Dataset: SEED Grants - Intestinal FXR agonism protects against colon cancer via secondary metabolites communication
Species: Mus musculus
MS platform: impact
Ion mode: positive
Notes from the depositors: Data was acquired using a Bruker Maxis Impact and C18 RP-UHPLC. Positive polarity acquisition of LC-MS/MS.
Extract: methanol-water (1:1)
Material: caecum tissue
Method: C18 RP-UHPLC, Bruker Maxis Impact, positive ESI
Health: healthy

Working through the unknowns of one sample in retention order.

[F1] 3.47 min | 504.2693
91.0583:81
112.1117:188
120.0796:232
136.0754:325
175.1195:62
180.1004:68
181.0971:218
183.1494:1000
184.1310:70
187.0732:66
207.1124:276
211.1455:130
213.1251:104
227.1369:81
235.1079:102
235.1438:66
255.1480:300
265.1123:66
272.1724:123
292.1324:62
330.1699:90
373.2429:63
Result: Low-mass fragments fit 136.0754 C8H10NO+, 112.1117 C7H14N+. Commonly read as 136.0754 (tyrosine immonium), though other structures fit. No formula scored well. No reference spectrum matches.

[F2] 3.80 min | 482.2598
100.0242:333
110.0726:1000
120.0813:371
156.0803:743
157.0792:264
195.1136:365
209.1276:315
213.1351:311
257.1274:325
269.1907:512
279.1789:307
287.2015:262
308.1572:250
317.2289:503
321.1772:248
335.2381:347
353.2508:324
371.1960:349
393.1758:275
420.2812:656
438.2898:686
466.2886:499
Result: Low-mass fragments fit 156.0803 C11H10N+, 120.0813 C8H10N+. Commonly read as 120.0813 (phenylalanine immonium), though other structures fit. Candidate ion formulas, none certain: C25H41ClN3O2S+ (81% of fragment height). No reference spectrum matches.

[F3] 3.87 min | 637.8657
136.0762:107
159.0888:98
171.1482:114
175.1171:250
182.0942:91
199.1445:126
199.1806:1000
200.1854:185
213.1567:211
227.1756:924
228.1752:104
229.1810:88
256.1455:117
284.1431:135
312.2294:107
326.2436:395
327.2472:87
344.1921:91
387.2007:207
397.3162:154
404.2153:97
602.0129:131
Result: Low-mass fragments fit 136.0762 C8H10NO+. No formula scored well. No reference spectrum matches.
